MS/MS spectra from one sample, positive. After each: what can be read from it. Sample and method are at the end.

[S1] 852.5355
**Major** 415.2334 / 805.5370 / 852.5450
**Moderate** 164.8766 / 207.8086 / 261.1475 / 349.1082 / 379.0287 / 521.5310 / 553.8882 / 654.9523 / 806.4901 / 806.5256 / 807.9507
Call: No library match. No confident formula. Precursor loses CH2O2 to 806.5256, C2H6O to 806.4901. Elutes at 6.9 min.

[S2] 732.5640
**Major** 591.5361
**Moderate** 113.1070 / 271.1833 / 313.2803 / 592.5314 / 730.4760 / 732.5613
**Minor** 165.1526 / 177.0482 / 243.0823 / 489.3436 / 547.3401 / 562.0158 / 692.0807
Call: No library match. No confident formula. Low-mass fragments fit 113.1070 C6H13N2+. Elutes at 6.9 min.

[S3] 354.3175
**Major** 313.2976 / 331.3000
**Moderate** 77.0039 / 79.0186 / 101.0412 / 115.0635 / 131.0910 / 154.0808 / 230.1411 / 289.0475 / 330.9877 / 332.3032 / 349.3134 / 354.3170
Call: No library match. No confident formula. Low-mass fragments fit 79.0186 C5H3O+. Elutes at 7.0 min.

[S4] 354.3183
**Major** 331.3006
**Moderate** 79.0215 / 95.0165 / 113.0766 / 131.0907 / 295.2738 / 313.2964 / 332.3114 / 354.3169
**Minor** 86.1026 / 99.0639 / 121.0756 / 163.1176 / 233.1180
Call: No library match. No confident formula. Low-mass fragments fit 121.0756 C7H9N2+. Elutes at 7.5 min.

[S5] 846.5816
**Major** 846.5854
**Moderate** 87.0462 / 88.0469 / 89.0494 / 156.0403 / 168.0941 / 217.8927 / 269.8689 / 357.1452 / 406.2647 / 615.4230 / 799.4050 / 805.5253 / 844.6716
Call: Tentative composition C42H85O16+. The selected precursor is its M+1 isotope peak. Elutes at 6.9 min.

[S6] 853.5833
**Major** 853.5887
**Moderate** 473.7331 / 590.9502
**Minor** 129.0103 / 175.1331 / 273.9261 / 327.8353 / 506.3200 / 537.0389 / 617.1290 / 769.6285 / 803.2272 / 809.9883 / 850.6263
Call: Tentative composition C42H86NaO15+. This ion alone may not settle the call. Elutes at 6.1 min.

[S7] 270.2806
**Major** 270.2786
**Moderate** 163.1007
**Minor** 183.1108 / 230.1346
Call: Tentative composition C17H36NO+. This scan alone may not settle the call. Elutes at 7.6 min.

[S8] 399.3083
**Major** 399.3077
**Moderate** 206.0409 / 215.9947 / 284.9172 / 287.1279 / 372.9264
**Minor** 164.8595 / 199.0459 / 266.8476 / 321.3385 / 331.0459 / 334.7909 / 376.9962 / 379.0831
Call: Tentative composition C21H44NaO5+. This ion alone may not settle the call. Elutes at 6.6 min.

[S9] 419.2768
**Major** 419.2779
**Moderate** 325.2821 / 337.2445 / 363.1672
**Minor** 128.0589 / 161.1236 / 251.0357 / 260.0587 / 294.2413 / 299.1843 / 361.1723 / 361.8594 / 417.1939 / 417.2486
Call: Tentative composition C25H39O5+. This scan alone may not settle the call. Elutes at 6.5 min.

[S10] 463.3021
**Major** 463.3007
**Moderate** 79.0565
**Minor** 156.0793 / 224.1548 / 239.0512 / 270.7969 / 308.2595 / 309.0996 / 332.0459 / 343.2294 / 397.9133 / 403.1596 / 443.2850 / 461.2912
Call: Tentative composition C25H44NaO6+. This ion alone may not settle the call. Elutes at 6.4 min.

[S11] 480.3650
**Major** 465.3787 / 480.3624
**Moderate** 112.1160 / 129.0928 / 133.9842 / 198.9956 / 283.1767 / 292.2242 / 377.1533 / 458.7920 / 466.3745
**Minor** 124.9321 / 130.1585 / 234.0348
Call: Tentative composition C26H51NNaO5+. This ion alone may not settle the call. Elutes at 6.9 min.

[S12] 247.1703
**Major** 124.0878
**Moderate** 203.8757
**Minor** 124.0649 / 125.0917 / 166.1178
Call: Tentative composition C16H23O2+. This scan alone may not settle the call. Estimated probability 0.57. Elutes at 7.5 min.

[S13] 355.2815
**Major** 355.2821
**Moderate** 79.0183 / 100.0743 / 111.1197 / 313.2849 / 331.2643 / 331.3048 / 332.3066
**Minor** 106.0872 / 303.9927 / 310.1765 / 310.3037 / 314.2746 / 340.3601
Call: Tentative composition C21H39O4+. This scan alone may not settle the call. Elutes at 6.8 min.

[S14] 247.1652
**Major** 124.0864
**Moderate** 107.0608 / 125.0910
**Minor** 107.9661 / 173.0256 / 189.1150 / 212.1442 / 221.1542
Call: Tentative composition C12H19N6+. This scan alone may not settle the call. Estimated probability 0.76. Elutes at 7.3 min.
Assigned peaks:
  124.0864 C6H10N3+
  107.0608 C6H7N2+

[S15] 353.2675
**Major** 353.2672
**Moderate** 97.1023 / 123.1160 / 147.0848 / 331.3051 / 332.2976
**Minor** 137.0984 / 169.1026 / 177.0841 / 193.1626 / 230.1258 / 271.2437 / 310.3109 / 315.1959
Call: Ion formula C19H38NaO4+; adduct and structure open. This ion alone may not settle the call. Elutes at 7.2 min.

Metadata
Mass spectrometer: maXis
Study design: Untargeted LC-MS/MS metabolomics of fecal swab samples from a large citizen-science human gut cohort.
Sample: run type: blank
Dataset: AmericanGut3K dataset
